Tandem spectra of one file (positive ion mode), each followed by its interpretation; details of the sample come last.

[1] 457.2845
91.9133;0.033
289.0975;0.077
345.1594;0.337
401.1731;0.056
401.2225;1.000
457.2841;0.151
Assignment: Ion C28H42O3P+, likely [M+H]+ of C28H41O3P; structure open. Elutes at 688 s.
Peak assignments: 289.0975 = C16H18O3P+; 345.1594 = C20H26O3P+; 401.2225 = C24H34O3P+ (loss of C4H8); 457.2841 = precursor
Candidates for C28H41O3P [M+H]+, with the chance of each: 0.27 CC(C)(C)c1cc(C(C)(C)C)c2op(O)oc3c(C(C)(C)C)cc(C(C)(C)C)cc3c2c1; 0.73 none of these

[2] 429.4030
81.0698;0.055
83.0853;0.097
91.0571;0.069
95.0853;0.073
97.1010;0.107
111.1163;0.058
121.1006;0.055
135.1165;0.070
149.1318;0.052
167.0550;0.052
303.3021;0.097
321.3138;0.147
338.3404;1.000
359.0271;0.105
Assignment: Ion formula probably C25H53N2O3+. Elutes at 689 s.
Peak assignments: 81.0698 = C6H9+; 83.0853 = C6H11+; 95.0853 = C7H11+; 97.1010 = C7H13+; 111.1163 = C8H15+; 121.1006 = C9H13+; 135.1165 = C10H15+; 149.1318 = C11H17+; 303.3021 = C22H39+; 321.3138 = C22H41O+; 338.3404 = C22H44NO+ (loss of C3H9NO2)

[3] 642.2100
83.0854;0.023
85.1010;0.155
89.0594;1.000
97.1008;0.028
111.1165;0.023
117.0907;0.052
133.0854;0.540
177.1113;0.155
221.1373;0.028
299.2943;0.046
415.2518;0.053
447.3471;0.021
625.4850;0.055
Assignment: By mass alone: 133.0854 C6H13O3+, 117.0907 C6H13O2+, 89.0594 C4H9O2+, 85.1010 C6H13+. Possible markers: 133.0854 (polyethylene glycol unit), 89.0594 (polyethylene glycol unit). No confident formula. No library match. Elutes at 691 s.

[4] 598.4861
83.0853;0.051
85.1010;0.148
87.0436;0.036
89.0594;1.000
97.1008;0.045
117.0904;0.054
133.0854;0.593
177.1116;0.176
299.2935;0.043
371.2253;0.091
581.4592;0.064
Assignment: Tentatively CCCCCCCCCCCCCCCOCCOCCOCCOCCOCCOCCOCCOCCO or a related isomer (C31H64O9, [M+NH4]+). Elutes at 692 s.
Peak assignments: 83.0853 = C6H11+; 85.1010 = C6H13+; 97.1008 = C7H13+; 117.0904 = C6H13O2+; 299.2935 = C19H39O2+; 371.2253 = C16H35O9+; 581.4592 = C31H65O9+ (loss of NH3)
Candidates for C31H64O9 [M+NH4]+, with the chance of each: 0.68 CCCCCCCCCCCCCCCOCCOCCOCCOCCOCCOCCOCCOCCO; 0.32 none of these

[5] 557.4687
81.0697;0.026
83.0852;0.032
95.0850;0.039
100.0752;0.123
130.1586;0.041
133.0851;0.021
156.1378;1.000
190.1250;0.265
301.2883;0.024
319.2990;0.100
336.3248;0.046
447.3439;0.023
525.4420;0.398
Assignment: Neutral losses: CH4O to 525.4420. By mass alone: 156.1378 C9H18NO+, 100.0752 C5H10NO+. Tentative formulas, best first: C32H65N2O3S+ (score 0.48, explains 96%). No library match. Elutes at 692 s.

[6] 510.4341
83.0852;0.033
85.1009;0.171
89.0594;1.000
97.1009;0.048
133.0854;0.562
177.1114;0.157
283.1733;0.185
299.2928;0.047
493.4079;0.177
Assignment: Tentatively CCCCCCCCCCCCCCCOCCOCCOCCOCCOCCOCCO or a related isomer (C27H56O7, [M+NH4]+). Likely class: Organooxygen compounds. Elutes at 693 s.
Peak assignments: 85.1009 = C6H13+; 97.1009 = C7H13+; 283.1733 = C12H27O7+; 493.4079 = C27H57O7+ (loss of NH3)
Candidates for C27H56O7 [M+NH4]+, with the chance of each: 0.51 CCCCCCCCCCCCCCCOCCOCCOCCOCCOCCOCCO; 0.49 none of these

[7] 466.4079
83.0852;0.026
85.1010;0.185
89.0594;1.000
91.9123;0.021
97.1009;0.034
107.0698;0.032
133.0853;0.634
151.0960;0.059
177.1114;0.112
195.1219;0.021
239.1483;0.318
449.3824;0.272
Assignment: Tentatively CCCCCCCCCCCCCCCOCCOCCOCCOCCOCCO or a related isomer (C25H52O6, [M+NH4]+). Likely class: Organooxygen compounds. Elutes at 694 s.
Peak assignments: 85.1010 = C6H13+; 151.0960 = C6H15O4+; 239.1483 = C10H23O6+; 449.3824 = C25H53O6+ (loss of NH3)
Candidates for C25H52O6 [M+NH4]+, with the chance of each: 0.44 CCCCCCCCCCCCCCCOCCOCCOCCOCCOCCO; 0.56 none of these

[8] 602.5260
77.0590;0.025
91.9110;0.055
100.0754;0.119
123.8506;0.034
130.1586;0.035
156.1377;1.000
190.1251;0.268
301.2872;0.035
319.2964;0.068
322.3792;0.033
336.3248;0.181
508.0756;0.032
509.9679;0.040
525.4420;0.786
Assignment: Tentative formulas, best first: C42H68NO+ (score 0.59, explains 61%). If C42H68NO+: fragments: 525.4420 C39H57+, 336.3248 C22H42NO+, 156.1377 C9H18NO+, 100.0754 C5H10NO+. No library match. Elutes at 694 s.

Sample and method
Source given for the study: environmental samples
Instrument: Q Exactive
Study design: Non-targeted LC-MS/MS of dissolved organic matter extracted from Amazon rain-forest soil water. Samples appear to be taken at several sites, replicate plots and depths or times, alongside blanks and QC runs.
Material: soil dissolved organic matter
Method: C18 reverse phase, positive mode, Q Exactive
Extract: solid phase extraction (PPL), methanol
Data set: Soil DOM
